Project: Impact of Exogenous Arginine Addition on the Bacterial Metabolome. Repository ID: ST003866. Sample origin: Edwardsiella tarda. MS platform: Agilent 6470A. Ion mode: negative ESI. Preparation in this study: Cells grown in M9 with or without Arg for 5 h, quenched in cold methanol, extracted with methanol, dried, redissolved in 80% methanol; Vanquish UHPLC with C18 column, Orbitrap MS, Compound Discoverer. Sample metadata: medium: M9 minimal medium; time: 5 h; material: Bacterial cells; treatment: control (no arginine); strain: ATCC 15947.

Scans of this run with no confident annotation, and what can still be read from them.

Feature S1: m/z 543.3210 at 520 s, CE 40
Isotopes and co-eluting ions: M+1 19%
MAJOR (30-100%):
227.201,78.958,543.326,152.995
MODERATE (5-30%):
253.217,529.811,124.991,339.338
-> Ranked ion formulas (unconfirmed): C25H53O8P2-, score 0.55. If C25H53O8P2-: fragment formulas: 253.217 C16H29O2-, 227.201 C14H27O2-, 152.995 C3H6O5P-, 78.958 O3P-.

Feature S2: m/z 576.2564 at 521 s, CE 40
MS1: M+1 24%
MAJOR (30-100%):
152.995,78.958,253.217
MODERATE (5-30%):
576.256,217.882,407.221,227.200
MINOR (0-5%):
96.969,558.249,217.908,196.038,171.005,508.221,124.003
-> Ranked ion formulas (unconfirmed): C26H43NO11P-, score 0.88. Top candidate: [M-H]- of C26H44NO11P. If C26H43NO11P-: assigned ions: 253.217 C16H29O2-, 227.200 C14H27O2-, 152.995 C3H6O5P-, 96.969 H2O4P-, 78.958 O3P-.

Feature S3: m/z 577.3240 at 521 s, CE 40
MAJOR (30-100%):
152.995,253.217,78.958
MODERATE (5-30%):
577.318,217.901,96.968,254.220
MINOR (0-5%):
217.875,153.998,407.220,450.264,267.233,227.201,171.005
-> Best ion formula, uncertain: C27H50N2O9P-. This scan alone may not settle the call. The spectrum may be mixed.
Assigned peaks: 577.318 C27H50N2O9P- (precursor); 253.217 C16H29O2-; 152.995 C3H6O5P-; 96.968 H2O4P-; 78.958 O3P-

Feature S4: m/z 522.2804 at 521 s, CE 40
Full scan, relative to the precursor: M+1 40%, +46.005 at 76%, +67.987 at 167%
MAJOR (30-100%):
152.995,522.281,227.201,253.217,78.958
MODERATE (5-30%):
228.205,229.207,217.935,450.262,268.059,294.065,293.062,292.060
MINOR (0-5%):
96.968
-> Likely the lipid LPS 18:1 (C24H46NO9P, [M-H]-).
Assigned peaks: 522.281 C24H45NO9P- (precursor); 450.262 C21H41NO7P- (C3H4O2 lost); 253.217 C16H29O2-; 227.201 C14H27O2-; 152.995 C3H6O5P-; 96.968 H2O4P-; 78.958 O3P-

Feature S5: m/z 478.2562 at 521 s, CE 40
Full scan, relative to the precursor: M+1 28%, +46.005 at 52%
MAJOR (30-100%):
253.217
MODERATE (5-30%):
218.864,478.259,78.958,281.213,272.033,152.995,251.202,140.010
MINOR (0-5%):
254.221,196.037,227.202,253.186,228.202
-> C22H41NO8P-; most likely C22H42NO8P as [M-H]-. No structure assigned. This scan alone may not settle the call.
Assigned peaks: 478.259 C22H41NO8P- (precursor); 281.213 C20H27N-•; 253.217 C16H29O2-; 196.037 C5H11NO5P-; 152.995 C3H6O5P-; 140.010 C2H7NO4P-; 78.958 O3P-
Ranked candidates for C22H42NO8P [M-H]-: CCCCCCC=CCCCCCCCC(=O)OCCCOP(=O)(O)OCC(N)C(=O)O 6%; CCCCCCC=CCCCCCCCC(=O)OCC(O)COP(=O)(O)OCCNC=O (in silico) 3%; CCCCCC=CCCCCCCCC(=O)NCCOP(=O)(O)OCC(O)COC(C)=O 3%; CCCCC=CCCCCCCCC(=O)NCCOP(=O)(O)OCC(O)COC(=O)CC 3%; something else 85%

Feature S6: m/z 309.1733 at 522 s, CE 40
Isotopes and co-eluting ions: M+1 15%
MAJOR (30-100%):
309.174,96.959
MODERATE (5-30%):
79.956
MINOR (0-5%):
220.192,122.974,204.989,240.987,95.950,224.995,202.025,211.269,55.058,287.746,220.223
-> [M-H]- of C14H30O5S; probably C12-ae1s (tentative), CCCCCCCCCCCCOCCOS(=O)(=O)O or a near isomer. Class: Organic sulfuric acids and derivatives.
Assigned peaks: 309.174 C14H29O5S- (precursor); 96.959 HO4S-
Ranked candidates for C14H30O5S [M-H]-: C12-ae1s (tentative), CCCCCCCCCCCCOCCOS(=O)(=O)O 81%; something else 19%

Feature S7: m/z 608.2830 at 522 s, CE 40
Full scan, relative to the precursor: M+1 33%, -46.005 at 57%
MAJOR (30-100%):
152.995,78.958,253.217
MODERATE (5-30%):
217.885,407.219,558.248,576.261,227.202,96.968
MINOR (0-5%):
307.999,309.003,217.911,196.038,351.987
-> Best ion formula, uncertain: C25H46F3NO10P-. Another ion of the same compound would help confirm this.
Assigned peaks: 253.217 C16H29O2-; 96.968 H2O4P-; 78.958 O3P-

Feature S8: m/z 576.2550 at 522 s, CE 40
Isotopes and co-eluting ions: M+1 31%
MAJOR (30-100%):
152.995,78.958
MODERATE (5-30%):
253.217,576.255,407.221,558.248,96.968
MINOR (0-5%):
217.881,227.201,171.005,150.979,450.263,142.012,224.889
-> Likely the lipid LPS 17:1 (C23H44NO9P, [M-H+HCOONa]-). Another ion of the same compound would help confirm this.
Assigned peaks: 576.255 C24H44NNaO11P- (precursor); 253.217 C16H29O2-; 96.968 H2O4P-; 78.958 O3P-

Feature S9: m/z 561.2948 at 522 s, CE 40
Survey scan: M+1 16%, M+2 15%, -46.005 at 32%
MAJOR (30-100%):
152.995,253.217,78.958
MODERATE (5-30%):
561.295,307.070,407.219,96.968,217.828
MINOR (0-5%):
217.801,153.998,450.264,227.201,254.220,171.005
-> Best ion formula, uncertain: C26H46N2O9P-.
Assigned peaks: 561.295 C26H46N2O9P- (precursor); 407.219 C19H36O7P- (C7H10N2O2 lost); 253.217 C16H29O2-; 152.995 C3H6O5P-; 96.968 H2O4P-; 78.958 O3P-

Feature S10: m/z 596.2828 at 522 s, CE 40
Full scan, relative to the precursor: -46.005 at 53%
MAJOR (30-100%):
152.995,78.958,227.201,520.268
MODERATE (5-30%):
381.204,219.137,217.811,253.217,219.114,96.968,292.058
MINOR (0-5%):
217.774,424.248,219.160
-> Best ion formula, uncertain: C26H47NO12P-.
Assigned peaks: 520.268 C24H43NO9P- (C2H4O3 lost); 253.217 C16H29O2-; 227.201 C14H27O2-; 219.137 C14H19O2-; 219.114 C10H20O3P-; 152.995 C3H6O5P-; 96.968 H2O4P-; 78.958 O3P-

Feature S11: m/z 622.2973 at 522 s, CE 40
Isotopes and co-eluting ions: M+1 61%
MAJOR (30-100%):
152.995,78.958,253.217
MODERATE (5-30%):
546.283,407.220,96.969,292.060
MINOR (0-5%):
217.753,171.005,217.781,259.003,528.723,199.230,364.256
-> Likely the lipid PS 22:2;O2 (C28H50NO12P, [M-H]-).
Assigned peaks: 546.283 C26H45NO9P- (C2H4O3 lost); 292.060 C17H10NO4-; 253.217 C16H29O2-; 152.995 C3H6O5P-; 96.969 H2O4P-; 78.958 O3P-

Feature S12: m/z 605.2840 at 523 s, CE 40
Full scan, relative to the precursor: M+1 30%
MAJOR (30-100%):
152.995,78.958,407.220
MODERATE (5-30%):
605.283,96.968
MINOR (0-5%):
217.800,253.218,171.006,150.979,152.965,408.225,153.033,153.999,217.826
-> Ranked ion formulas (unconfirmed): C32H46O9P-, score 0.27.

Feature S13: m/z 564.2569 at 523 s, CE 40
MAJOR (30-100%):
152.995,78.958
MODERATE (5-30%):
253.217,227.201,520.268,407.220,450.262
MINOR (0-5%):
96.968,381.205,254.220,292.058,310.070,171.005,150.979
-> Best ion formula, uncertain: C25H43NO11P-. The spectrum may be mixed.
Assigned peaks: 520.268 C24H43NO9P- (CO2 lost); 450.262 C21H41NO7P- (C4H2O4 lost); 407.220 C19H36O7P- (C6H7NO4 lost); 253.217 C16H29O2-; 227.201 C14H27O2-; 152.995 C3H6O5P-; 96.968 H2O4P-; 78.958 O3P-

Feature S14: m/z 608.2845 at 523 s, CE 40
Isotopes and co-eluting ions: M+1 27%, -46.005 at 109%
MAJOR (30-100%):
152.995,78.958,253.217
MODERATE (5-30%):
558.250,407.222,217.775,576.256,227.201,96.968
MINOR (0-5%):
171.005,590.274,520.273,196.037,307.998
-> Best ion formula, uncertain: C25H46F3NO10P-. Another ion of the same compound would help confirm this.
Assigned peaks: 253.217 C16H29O2-; 227.201 C14H27O2-; 96.968 H2O4P-; 78.958 O3P-

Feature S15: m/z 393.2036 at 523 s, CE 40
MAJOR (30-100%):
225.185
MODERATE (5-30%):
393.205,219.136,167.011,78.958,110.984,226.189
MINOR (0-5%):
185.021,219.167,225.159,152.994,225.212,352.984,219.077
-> C18H34O7P-; most likely C18H35O7P as [M-H]-. No structure assigned. Class: Glycerophospholipids.
Assigned peaks: 393.205 C18H34O7P- (precursor); 225.185 C14H25O2- (C4H9O5P lost); 167.011 C4H8O5P-; 110.984 CH4O4P-; 78.958 O3P-
Ranked candidates for C18H35O7P [M-H]-: CCCCC=CCCCCCCCC(=O)OCC(O)COP(=O)(O)OC (in silico) 11%; CCCCC=CCCCCCCCC(=O)OC(CO)COP(=O)(O)OC (in silico) 7%; something else 82%
